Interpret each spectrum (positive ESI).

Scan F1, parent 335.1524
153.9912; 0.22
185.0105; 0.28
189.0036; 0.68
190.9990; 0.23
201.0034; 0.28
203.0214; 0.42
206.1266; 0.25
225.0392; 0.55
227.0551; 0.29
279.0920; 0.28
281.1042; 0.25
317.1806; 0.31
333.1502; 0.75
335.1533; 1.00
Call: No annotation. Eluted at 534 s.

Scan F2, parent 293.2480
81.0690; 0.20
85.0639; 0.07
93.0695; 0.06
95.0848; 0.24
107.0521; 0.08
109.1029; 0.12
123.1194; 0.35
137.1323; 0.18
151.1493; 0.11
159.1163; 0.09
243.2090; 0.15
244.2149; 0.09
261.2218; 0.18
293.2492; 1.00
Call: Losses from the precursor: CH4O to 261.2218. The ion is C19H33O2+. Eluted at 517 s.

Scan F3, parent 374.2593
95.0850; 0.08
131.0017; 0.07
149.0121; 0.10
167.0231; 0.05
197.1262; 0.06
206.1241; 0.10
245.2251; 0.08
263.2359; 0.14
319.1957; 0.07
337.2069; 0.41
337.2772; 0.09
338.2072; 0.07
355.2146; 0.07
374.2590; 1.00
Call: Fragments with one fitting formula: 95.0850 C7H11+. Eluted at 532 s.

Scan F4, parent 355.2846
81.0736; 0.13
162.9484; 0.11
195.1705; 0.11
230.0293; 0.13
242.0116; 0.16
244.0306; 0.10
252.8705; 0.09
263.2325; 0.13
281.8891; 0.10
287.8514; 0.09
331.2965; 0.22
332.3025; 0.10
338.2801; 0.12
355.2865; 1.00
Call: Best ion formula, uncertain: C21H39O4+. Eluted at 517 s.

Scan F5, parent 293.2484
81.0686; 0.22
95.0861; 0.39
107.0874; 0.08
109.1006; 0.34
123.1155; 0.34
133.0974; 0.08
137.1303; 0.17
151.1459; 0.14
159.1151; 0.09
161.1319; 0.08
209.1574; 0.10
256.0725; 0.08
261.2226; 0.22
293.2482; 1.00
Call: Losses from the precursor: CH4O to 261.2226. The ion is C19H33O2+. Eluted at 516 s.

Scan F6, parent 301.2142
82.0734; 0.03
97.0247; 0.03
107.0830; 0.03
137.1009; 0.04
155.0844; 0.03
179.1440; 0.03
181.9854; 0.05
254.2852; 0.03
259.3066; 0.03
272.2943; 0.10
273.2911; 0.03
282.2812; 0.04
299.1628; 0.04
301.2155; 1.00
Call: The ion is C18H30NaO2+. This ion alone may not settle the call. Eluted at 535 s.

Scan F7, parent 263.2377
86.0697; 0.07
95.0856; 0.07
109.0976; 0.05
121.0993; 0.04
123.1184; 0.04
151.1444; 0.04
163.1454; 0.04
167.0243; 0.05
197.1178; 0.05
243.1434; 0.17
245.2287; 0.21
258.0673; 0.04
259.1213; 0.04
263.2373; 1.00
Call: Best ion formula, uncertain: C18H31O+. Possibly formed in the source. Eluted at 521 s.

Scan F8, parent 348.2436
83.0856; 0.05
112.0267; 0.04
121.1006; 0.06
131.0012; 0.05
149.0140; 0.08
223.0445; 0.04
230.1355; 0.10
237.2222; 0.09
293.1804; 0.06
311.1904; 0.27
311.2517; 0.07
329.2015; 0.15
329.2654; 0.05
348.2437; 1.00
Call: Fragments with one fitting formula: 121.1006 C9H13+, 83.0856 C6H11+. Eluted at 510 s.

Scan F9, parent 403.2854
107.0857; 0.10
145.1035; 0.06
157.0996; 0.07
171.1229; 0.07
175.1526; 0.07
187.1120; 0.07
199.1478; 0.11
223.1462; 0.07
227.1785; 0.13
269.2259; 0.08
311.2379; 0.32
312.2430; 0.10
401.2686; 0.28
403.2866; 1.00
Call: The ion is C25H39O4+. Eluted at 523 s.

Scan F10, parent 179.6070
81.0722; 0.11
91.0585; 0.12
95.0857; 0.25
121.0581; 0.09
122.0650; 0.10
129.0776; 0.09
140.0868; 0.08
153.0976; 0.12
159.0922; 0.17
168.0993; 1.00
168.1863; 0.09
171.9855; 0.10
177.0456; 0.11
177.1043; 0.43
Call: No annotation. Eluted at 533 s.

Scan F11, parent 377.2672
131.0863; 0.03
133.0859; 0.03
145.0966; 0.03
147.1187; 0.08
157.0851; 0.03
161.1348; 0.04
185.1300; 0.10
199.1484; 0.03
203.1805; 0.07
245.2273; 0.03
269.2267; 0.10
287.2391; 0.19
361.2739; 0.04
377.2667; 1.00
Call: The ion is C21H38NaO4+. This ion alone may not settle the call. Eluted at 524 s.

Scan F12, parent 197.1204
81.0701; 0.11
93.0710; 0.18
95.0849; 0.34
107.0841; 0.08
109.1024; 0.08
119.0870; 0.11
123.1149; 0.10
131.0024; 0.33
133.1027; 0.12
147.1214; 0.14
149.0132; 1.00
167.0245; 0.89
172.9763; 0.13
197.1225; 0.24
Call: No annotation. Eluted at 522 s.

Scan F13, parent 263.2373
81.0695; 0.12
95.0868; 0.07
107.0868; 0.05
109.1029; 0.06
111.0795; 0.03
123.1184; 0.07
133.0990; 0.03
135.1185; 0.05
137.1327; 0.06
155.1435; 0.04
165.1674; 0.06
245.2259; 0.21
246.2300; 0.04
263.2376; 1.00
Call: Losses from the precursor: H2O to 245.2259. The ion is C18H31O+. A better scan would help confirm this. Eluted at 529 s.

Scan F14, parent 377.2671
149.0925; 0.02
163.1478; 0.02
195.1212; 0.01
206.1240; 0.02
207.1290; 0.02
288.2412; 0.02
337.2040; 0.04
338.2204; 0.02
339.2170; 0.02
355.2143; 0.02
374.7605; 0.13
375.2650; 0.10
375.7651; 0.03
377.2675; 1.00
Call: The ion is C21H38NaO4+. This ion alone may not settle the call. Eluted at 522 s.

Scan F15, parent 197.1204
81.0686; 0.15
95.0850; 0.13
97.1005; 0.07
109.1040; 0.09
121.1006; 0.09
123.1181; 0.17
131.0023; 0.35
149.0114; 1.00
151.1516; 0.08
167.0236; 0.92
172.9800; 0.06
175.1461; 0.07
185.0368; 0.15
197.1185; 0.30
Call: Not annotated. Eluted at 520 s.

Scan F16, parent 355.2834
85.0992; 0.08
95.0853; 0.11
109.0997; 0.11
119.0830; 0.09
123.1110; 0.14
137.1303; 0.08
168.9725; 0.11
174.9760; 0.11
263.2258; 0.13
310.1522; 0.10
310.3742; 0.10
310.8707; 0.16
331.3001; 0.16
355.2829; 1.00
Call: Best ion formula, uncertain: C21H39O4+. A better scan would help confirm this. Eluted at 516 s.

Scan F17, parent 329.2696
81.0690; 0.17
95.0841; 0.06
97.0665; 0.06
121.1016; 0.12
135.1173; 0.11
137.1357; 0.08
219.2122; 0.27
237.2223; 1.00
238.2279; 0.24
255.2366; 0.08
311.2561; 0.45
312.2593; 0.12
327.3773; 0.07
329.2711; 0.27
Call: Tentatively the lipid MG 16:1 (C19H36O4, [M+H]+). A better scan would help confirm this. Eluted at 511 s.

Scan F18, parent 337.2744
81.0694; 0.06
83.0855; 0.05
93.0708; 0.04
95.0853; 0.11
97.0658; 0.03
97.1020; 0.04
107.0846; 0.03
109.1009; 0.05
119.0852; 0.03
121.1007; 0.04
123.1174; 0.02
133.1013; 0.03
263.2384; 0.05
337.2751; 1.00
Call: Tentatively the lipid MG 18:2 (C21H38O4, [M+H-H2O]+). Eluted at 529 s.

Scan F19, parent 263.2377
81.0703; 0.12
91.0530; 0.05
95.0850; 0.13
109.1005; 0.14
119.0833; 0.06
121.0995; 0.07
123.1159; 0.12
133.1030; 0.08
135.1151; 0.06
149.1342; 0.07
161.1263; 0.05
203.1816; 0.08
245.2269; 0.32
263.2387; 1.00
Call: Losses from the precursor: H2O to 245.2269. Fragments with one fitting formula: 95.0850 C7H11+, 81.0703 C6H9+. Eluted at 531 s.

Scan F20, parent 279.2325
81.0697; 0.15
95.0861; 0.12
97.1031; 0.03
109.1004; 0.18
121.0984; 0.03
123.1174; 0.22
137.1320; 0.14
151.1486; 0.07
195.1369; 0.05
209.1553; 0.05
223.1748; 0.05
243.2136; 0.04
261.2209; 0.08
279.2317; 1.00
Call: Losses from the precursor: H2O to 261.2209. The ion is C18H31O2+. A better scan would help confirm this. Eluted at 534 s.

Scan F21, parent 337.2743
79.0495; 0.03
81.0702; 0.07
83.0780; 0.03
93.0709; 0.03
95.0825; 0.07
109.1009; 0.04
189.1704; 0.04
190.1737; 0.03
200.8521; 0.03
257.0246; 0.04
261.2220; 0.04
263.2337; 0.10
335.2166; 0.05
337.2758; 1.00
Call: Best ion formula, uncertain: C21H37O3+. Eluted at 523 s.

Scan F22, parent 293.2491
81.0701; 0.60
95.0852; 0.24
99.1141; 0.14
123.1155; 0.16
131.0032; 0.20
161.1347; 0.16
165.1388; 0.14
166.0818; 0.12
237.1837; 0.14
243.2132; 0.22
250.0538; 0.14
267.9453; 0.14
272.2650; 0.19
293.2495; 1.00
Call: Best ion formula, uncertain: C19H33O2+. Eluted at 514 s.

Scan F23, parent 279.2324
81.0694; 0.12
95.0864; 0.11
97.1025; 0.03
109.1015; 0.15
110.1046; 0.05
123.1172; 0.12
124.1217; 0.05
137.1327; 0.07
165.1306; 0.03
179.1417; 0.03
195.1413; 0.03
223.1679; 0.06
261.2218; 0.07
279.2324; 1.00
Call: Losses from the precursor: H2O to 261.2218. Tentatively the lipid FA 18:3 (C18H30O2, [M+H]+). Eluted at 533 s.

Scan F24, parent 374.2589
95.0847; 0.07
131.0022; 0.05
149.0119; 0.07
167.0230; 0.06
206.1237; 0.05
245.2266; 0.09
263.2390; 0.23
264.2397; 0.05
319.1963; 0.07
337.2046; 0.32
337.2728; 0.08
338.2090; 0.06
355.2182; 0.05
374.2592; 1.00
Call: Not annotated. Eluted at 530 s.

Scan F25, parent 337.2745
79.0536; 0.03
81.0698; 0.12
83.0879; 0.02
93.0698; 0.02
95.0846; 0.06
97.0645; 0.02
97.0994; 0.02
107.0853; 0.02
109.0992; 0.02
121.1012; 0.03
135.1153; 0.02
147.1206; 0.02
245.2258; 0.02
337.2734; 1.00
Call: Tentatively the lipid MG 18:2 (C21H38O4, [M+H-H2O]+). Eluted at 521 s.

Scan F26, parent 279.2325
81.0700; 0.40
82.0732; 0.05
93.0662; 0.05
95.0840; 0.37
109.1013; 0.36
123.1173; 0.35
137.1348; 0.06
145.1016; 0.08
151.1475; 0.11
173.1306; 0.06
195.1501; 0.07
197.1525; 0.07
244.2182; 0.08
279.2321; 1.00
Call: The ion is C18H31O2+. A better scan would help confirm this. Eluted at 532 s.

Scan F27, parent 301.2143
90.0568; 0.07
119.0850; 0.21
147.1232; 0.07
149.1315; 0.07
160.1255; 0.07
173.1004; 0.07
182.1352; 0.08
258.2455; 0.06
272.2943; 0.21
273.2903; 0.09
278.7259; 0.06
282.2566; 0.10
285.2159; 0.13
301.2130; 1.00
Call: The ion is C18H30NaO2+. This ion alone may not settle the call. Eluted at 533 s.

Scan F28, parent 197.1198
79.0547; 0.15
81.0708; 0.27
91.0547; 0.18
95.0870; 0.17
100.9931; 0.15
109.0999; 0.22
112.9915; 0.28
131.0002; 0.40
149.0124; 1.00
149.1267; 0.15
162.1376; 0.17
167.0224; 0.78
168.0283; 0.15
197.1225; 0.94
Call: Unknown. Eluted at 527 s.

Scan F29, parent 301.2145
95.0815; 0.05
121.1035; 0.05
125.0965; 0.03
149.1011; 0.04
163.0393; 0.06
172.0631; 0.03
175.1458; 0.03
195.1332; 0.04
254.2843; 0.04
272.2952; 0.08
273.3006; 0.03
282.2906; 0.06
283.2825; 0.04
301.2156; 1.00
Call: The ion is C18H30NaO2+. This ion alone may not settle the call. Eluted at 534 s.

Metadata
Organism: Mus musculus
Instrument: maXis
Material: small intestine
Treatment: Streptococcus with saline
Project: CalTech murine model autism study
Accession: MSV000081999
